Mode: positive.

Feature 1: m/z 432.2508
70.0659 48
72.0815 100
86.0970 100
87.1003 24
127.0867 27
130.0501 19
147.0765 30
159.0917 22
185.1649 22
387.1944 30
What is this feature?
Precursor loses C2H7N to 387.1944. By mass alone: 159.0917 C10H11N2+, 147.0765 C5H11N2O3+, 130.0501 C5H8NO3+, 127.0867 C6H11N2O+, 86.0970 C5H12N+. Formula: undetermined. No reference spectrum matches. Eluted at 7.6 min.

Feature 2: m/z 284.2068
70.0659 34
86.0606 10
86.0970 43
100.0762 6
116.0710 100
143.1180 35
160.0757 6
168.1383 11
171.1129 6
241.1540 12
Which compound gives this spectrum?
The ion is C12H30NO6+. A better scan would help confirm this. Estimated probability 0.96. Eluted at 7.7 min.
Peak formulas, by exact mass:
- 168.1383 C10H18NO+

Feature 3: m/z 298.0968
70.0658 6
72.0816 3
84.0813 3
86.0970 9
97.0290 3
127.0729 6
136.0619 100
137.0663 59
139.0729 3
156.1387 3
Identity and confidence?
Likely 5'-methylthioadenosine, CSCC1OC(n2cnc3c(N)ncnc32)C(O)C1O (C11H15N5O3S, [M+H]+). Estimated probability 0.77. Eluted at 7.7 min.
Chance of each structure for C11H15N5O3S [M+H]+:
- 5'-methylthioadenosine, CSCC1OC(n2cnc3c(N)ncnc32)C(O)C1O (0.77)
- CSCC1OCC(O)(n2cnc3c(N)ncnc32)C1O (0.03)
- other (0.20)
Peak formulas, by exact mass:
- 136.0619 C5H6N5+ protonated adenine
- 86.0970 C5H12N+
- 70.0658 C4H8N+

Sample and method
The study covers: Fungi, Bacteria, Eukaryota
Study design: Ocean sediments from the Arctic and the Gulf of Maine were profiled by untargeted metabolomics. The runs are single environmental samples with no treatment groups.
Preparation in this study: Sediment extracts analysed by UHPLC coupled to Q Exactive Orbitrap mass spectrometer.
Run details: method: UHPLC Q Exactive Orbitrap; material: ocean sediment
Title: Ocean Sediments
Tags: Ocean sediments, marine metabolites
Accession: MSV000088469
